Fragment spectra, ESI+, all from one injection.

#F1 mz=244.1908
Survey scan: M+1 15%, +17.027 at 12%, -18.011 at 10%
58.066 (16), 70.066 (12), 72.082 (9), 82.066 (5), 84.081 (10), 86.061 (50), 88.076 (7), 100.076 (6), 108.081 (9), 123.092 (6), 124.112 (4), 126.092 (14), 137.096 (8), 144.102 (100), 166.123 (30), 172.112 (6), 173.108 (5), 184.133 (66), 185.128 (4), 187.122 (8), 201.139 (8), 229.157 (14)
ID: By mass alone: 100.076 C5H10NO+, 88.076 C4H10NO+, 86.061 C4H8NO+, 84.081 C5H10N+, 82.066 C5H8N+, 72.082 C4H10N+, 70.066 C4H8N+, 58.066 C3H8N+. No formula scored well. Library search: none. RT = 5.5 min Energy setting: 40.

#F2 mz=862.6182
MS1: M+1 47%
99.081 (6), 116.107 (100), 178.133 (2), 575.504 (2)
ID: By mass alone: 116.107 C6H14NO+, 99.081 C6H11O+. No formula scored well. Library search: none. RT = 5.5 min Energy setting: 40.

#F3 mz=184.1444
57.071 (11, C4H9+), 58.066 (35, C3H8N+), 67.055 (11, C5H7+), 72.082 (6, C4H10N+), 82.066 (12, C5H8N+), 84.081 (67, C5H10N+), 85.065 (46, C5H9O+), 85.076 (6, C4H9N2+), 88.076 (13, C4H10NO+), 97.065 (6, C6H9O+), 100.076 (21, C5H10NO+), 108.081 (31, C7H10N+), 109.065 (6, C7H9O+), 123.081 (7, C8H11O+), 124.076 (7, C7H10NO+), 124.112 (14, C8H14N+), 126.092 (100, C7H12NO+), 137.096 (23), 141.091 (7), 142.123 (17, C8H16NO+), 166.123 (90), 167.107 (5)
ID: Ion formula probably C9H18N3O+. Another ion of the same compound would help confirm this. The spectrum may be mixed. RT = 5.5 min Energy setting: 40.

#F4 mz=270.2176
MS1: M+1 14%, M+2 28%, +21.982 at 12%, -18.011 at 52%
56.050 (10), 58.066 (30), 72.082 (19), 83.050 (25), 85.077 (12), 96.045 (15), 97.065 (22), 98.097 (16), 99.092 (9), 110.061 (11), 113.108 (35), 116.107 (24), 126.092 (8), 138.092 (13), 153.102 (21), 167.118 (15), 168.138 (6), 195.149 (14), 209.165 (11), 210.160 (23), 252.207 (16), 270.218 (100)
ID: Precursor loses H2O to 252.207. Candidate ion formulas, none certain: C14H28N3O2+ 0.76. The first would be C14H27N3O2 as [M+H]+. Under C14H28N3O2+: assigned ions: 209.165 C12H21N2O+, 167.118 C9H15N2O+, 153.102 C8H13N2O+, 138.092 C8H12NO+, 126.092 C7H12NO+, 116.107 C6H14NO+, 113.108 C6H13N2+, 110.061 C6H8NO+, 99.092 C5H11N2+, 98.097 C6H12N+, 97.065 C6H9O+, 96.045 C5H6NO+, 85.077 C4H9N2+, 83.050 C5H7O+, 72.082 C4H10N+, 58.066 C3H8N+, 56.050 C3H6N+. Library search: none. RT = 5.5 min Energy setting: 40.

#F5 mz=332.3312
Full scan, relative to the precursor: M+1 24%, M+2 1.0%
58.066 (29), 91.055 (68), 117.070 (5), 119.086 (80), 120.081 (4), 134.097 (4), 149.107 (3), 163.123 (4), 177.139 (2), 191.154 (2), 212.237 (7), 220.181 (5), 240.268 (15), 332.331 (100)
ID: Candidate ion formulas, none certain: C23H42N+ 0.82. Under C23H42N+: fragments: 119.086 C9H11+, 117.070 C9H9+, 91.055 C7H7+, 58.066 C3H8N+. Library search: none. RT = 5.5 min Energy setting: 40.

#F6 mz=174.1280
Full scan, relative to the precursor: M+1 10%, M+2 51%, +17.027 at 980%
55.055 (3), 58.066 (33, C3H8N+), 70.066 (4), 74.061 (3), 84.081 (3), 85.065 (9), 98.097 (9, C6H12N+), 110.097 (16, C7H12N+), 111.081 (3), 114.092 (6), 116.107 (3), 128.107 (21), 132.081 (3), 138.091 (7), 144.081 (15, C10H10N+), 145.089 (7), 146.118 (12), 156.102 (19), 156.138 (29), 158.097 (16, C11H12N+), 159.104 (100, C11H13N+•), 174.128 (71, C12H16N+ precursor)
ID: C12H16N+; most likely C12H15N as [M+H]+. No structure assigned. RT = 5.5 min Energy setting: 40.
Chance of each structure for C12H15N [M+H]+: 2,3,3,5-tetramethylindole, CC1=Nc2ccc(C)cc2C1(C)C: 0.10; other: 0.90

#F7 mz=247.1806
58.066 (7, C3H8N+), 70.066 (11, C4H8N+), 113.108 (20, C6H13N2+), 114.111 (11), 134.097 (91), 135.092 (25), 135.100 (100), 146.096 (11, C10H12N+), 148.112 (10, C10H14N+), 160.076 (7, C10H10NO+), 161.107 (12), 163.122 (9), 173.116 (8), 175.123 (10, C11H15N2+), 176.127 (7), 186.115 (8), 187.123 (41), 189.139 (15, C12H17N2+), 190.122 (10), 190.141 (12), 201.139 (9), 247.181 (77, C15H23N2O+ precursor)
ID: Ion formula probably C15H23N2O+. Another ion of the same compound would help confirm this. The spectrum may be mixed. RT = 5.5 min Energy setting: 40.

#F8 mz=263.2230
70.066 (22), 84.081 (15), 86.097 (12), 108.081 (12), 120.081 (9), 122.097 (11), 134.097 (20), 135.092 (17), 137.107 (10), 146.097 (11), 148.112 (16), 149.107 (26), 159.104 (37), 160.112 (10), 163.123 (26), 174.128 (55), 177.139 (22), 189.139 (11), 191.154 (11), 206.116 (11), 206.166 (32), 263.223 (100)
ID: By mass alone: 174.128 C12H16N+, 149.107 C9H13N2+, 146.097 C10H12N+, 108.081 C7H10N+, 86.097 C5H12N+, 84.081 C5H10N+, 70.066 C4H8N+. No formula scored well. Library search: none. The spectrum may be mixed. RT = 5.5 min Energy setting: 40.

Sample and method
Organism or sample type: Mus musculus
Mass spectrometer: Thermo Q Exactive Plus Orbitrap
Genotype: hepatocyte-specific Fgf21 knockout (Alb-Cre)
Material: heart
Method: positive ion mode, reversed phase C18
Time: 8 weeks post-surgery
Treatment: transverse aortic constriction
This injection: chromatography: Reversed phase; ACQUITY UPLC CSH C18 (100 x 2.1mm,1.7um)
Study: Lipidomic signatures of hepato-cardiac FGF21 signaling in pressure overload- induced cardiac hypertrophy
